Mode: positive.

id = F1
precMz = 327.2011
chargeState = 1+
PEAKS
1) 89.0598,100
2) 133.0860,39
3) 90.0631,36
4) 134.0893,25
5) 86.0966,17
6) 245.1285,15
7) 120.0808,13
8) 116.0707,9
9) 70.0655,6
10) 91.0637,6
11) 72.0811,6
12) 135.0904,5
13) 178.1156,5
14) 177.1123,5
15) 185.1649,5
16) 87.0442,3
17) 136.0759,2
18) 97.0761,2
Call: Fragments with one fitting formula: 133.0860 C6H13O3+, 89.0598 C4H9O2+, 86.0966 C5H12N+. Possible markers: 133.0860 (polyethylene glycol unit), 89.0598 (polyethylene glycol unit), 86.0966 (leucine or isoleucine immonium). Retention 2.2 min.

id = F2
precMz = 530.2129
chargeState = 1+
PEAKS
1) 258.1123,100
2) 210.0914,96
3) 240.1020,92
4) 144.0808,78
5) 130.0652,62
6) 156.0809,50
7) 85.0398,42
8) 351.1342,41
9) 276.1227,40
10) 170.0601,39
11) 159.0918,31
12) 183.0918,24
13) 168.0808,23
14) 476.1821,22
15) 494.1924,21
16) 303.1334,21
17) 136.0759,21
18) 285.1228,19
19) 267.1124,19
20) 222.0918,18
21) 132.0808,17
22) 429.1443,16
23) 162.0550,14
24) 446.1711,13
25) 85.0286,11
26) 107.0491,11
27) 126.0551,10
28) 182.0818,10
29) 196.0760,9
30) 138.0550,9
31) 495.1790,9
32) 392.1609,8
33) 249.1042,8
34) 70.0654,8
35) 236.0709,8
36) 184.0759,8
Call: Likely formula C26H31N3O9 ([M+H]+, ion C26H32N3O9+). Confidence 0.82. Retention 2.3 min.
Possible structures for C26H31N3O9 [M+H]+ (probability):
NC(Cc1cn(C2OC(CO)C(O)C(O)C2O)c2ccccc12)C(=O)NC(Cc1ccc(O)cc1)C(=O)O (in silico): 6%
NC(Cc1c(C2OC(CO)C(O)C(O)C2O)[nH]c2ccccc12)C(=O)NC(Cc1ccc(O)cc1)C(=O)O (in silico): 5%
other: 89%

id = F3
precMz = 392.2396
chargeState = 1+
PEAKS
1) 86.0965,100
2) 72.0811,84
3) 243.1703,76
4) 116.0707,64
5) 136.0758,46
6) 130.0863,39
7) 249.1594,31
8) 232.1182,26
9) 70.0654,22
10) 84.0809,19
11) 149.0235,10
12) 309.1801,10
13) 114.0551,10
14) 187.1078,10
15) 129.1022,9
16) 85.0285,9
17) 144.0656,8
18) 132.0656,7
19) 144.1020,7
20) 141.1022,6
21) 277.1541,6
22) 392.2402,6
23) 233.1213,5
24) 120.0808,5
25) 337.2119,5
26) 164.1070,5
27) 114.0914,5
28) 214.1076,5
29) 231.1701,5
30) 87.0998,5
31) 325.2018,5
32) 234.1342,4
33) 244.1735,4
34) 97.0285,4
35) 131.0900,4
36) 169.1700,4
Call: Ion formula probably C17H34N3O7+. Another ion of the same compound would help confirm this. Confidence 0.65. Retention 2.3 min.

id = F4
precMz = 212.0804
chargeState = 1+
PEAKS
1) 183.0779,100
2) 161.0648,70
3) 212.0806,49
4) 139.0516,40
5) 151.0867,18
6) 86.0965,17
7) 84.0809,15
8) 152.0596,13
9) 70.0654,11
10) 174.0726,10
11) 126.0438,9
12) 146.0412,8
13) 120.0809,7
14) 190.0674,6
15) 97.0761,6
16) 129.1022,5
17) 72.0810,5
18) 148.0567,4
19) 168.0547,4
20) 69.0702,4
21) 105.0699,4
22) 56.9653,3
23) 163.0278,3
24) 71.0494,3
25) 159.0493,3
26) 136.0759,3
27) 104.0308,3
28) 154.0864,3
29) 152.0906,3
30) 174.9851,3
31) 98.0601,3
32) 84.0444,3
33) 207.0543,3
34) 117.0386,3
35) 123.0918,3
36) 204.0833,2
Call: Losses from the precursor: C2H4O2 to 152.0596. Fragments with one fitting formula: 151.0867 C8H11N2O+, 120.0809 C8H10N+, 70.0654 C4H8N+. Retention 2.3 min.

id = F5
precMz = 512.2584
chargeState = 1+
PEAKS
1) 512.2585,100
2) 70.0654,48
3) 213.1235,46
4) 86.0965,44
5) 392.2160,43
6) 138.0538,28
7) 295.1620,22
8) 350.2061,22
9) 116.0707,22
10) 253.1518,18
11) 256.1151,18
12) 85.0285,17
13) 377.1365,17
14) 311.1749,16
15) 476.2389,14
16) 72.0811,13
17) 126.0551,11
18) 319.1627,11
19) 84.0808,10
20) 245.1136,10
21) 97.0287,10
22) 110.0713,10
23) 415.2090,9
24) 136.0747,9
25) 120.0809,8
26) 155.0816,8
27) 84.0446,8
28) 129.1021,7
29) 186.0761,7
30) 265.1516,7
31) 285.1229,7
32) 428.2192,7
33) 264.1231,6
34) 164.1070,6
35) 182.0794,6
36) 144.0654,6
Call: Ion formula probably C22H39N3NaO9+. A better scan would help confirm this. Confidence 0.53. Retention 2.2 min.

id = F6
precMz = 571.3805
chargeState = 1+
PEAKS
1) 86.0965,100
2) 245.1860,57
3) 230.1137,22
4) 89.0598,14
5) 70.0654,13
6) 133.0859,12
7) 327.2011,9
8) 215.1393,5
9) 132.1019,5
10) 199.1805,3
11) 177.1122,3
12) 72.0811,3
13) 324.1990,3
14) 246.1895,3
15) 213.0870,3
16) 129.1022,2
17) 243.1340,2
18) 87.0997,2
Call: Fragments with one fitting formula: 89.0598 C4H9O2+, 86.0965 C5H12N+, 70.0654 C4H8N+. Possible markers: 86.0965 (leucine or isoleucine immonium). Retention 2.2 min.

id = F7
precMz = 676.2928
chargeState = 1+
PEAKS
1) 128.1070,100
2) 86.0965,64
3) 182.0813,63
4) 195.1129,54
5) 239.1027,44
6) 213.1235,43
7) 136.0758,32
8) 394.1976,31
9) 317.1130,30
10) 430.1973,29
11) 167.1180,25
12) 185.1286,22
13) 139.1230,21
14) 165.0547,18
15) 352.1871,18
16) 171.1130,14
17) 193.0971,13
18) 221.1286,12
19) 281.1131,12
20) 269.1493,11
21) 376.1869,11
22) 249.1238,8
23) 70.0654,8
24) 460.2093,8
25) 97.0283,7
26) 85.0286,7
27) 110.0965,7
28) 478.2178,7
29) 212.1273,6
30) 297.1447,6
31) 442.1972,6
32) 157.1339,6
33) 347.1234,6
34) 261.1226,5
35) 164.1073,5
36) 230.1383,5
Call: Losses from the precursor: C12H20O10 to 352.1871. Fragments with one fitting formula: 136.0758 C8H10NO+, 128.1070 C7H14NO+, 86.0965 C5H12N+. Possible markers: 136.0758 (tyrosine immonium), 86.0965 (leucine or isoleucine immonium). Retention 2.2 min.

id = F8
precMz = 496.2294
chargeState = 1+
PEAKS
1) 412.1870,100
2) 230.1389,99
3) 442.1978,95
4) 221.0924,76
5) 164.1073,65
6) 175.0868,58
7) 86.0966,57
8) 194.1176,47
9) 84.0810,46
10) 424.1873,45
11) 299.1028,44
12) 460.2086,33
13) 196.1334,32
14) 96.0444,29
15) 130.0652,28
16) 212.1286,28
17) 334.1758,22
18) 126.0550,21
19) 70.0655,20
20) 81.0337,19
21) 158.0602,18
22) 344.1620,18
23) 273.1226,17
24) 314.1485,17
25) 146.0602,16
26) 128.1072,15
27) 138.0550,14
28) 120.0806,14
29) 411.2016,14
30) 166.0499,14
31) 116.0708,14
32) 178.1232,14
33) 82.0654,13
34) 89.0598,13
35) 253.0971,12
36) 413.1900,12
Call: Assigned ions: 442.1978 C23H28N3O6+, 412.1870 C22H26N3O5+, 230.1389 C11H20NO4+, 221.0924 C11H13N2O3+. Likely formula C23H33N3O9 ([M+H]+, ion C23H34N3O9+). Confidence 0.80. Retention 2.2 min.
Possible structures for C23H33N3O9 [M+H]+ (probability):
CC(C)CC(NCC(=O)C(O)C(O)C(O)CO)C(=O)NC(Cc1c[nH]c2ccc(O)cc12)C(=O)O (in silico): 8%
CCC(C)C(NCC(=O)C(O)C(O)C(O)CO)C(=O)NC(Cc1c[nH]c2ccc(O)cc12)C(=O)O (in silico): 7%
other: 85%

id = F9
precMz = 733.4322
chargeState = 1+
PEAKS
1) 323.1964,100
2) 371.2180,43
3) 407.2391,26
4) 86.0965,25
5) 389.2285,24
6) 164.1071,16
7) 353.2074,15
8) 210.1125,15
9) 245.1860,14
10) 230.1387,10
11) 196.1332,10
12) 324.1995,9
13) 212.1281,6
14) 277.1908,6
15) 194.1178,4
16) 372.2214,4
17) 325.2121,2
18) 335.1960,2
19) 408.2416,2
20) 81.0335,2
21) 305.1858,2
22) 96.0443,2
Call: Fragments with one fitting formula: 164.1071 C10H14NO+, 86.0965 C5H12N+. Possible markers: 86.0965 (leucine or isoleucine immonium). Retention 2.1 min.

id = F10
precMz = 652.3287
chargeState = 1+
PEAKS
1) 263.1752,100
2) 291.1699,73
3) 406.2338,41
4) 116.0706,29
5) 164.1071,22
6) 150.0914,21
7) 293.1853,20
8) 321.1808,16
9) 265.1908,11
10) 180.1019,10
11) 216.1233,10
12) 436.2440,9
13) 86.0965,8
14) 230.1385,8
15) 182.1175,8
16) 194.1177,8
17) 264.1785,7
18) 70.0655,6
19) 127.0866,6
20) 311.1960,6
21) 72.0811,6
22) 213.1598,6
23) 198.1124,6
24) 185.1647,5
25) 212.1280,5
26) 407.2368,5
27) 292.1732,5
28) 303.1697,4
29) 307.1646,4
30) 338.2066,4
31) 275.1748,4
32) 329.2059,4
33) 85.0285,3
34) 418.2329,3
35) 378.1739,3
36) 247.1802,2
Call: Fragments with one fitting formula: 164.1071 C10H14NO+, 150.0914 C9H12NO+, 116.0706 C5H10NO2+. Retention 2.1 min.

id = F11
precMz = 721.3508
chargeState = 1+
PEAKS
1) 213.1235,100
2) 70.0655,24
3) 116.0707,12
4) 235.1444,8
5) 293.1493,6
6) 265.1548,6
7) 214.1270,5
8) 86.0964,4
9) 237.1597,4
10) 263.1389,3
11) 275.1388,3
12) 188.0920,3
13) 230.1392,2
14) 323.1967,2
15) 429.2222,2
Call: Fragments with one fitting formula: 116.0707 C5H10NO2+, 70.0655 C4H8N+. Possible markers: 70.0655 (proline immonium). Retention 2.3 min.

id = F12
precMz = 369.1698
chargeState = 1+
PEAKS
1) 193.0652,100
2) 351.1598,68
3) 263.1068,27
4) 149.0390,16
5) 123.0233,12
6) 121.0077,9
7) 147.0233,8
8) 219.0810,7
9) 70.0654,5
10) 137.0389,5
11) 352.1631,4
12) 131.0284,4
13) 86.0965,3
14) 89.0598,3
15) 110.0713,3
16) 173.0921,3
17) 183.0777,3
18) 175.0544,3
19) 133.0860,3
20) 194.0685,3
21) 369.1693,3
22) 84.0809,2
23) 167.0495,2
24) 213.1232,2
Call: Losses from the precursor: H2O to 351.1598. Fragments with one fitting formula: 70.0654 C4H8N+. Retention 2.2 min.

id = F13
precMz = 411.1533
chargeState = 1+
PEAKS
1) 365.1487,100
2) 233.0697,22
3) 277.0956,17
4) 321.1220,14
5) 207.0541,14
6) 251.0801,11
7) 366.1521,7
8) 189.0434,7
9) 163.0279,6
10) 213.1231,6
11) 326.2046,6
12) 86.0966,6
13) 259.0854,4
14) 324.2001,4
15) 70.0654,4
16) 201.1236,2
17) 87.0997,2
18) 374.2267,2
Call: Tentative formulas, best first: C14H27N4O8S+ (score 0.25, explains 80%). Losses from the precursor: CH2O2 to 365.1487. Fragments with one fitting formula: 86.0966 C5H12N+. Retention 2.1 min.

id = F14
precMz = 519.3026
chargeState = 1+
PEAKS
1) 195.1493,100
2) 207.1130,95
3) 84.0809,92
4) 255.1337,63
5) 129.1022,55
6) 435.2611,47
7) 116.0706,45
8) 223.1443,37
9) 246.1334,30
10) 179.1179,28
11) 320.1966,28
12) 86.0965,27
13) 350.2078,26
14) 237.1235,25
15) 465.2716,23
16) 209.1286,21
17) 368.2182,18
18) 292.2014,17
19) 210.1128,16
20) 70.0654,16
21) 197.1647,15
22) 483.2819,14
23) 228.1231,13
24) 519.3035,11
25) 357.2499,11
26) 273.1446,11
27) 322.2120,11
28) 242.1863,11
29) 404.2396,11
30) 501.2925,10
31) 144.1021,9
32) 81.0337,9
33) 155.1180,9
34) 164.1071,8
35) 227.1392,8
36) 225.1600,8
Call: Fragments: 207.1130 C11H15N2O2+, 195.1493 C11H19N2O+, 84.0809 C5H10N+. Likely formula C23H42N4O9 ([M+H]+, ion C23H43N4O9+). Confidence 0.79. Retention 2.2 min.

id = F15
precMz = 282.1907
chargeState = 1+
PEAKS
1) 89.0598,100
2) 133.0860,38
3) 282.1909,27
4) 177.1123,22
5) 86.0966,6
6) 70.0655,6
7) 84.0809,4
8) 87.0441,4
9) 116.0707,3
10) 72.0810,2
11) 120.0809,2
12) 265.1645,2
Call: Assigned ions: 177.1123 C8H17O4+, 133.0860 C6H13O3+, 89.0598 C4H9O2+. Likely 18-Crown-6, C1COCCOCCOCCOCCOCCO1 (C12H24O6, [M+NH4]+). Class: Organooxygen compounds. Confidence 0.79. Retention 2.2 min.
Possible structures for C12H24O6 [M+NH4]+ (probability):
18-Crown-6, C1COCCOCCOCCOCCOCCO1: 79%
other: 21%

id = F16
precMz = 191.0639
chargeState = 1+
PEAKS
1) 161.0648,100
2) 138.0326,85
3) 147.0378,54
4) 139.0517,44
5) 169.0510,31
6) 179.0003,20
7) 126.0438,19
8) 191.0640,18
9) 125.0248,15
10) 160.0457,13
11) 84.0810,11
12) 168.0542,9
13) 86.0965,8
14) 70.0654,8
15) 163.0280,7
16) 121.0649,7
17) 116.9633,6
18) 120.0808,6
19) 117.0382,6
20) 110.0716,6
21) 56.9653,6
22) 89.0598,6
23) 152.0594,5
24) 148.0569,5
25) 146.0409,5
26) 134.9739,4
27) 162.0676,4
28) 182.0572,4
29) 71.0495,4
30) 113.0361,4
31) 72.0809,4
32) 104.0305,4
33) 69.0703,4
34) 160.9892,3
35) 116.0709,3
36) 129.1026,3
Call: Not annotated. Retention 2.2 min.

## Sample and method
Organism or sample type: Homo sapiens
MS platform: Q Exactive
Study design: Untargeted metabolomics of stool from healthy participants, part of a study of eating behavior development.
Extract: ethanol-water (9:1)
Method: C18 RP-UHPLC, Q Exactive, positive mode
Clinical group: healthy
Material: stool
Title: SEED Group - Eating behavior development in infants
Tags: Metabolomics
Accession: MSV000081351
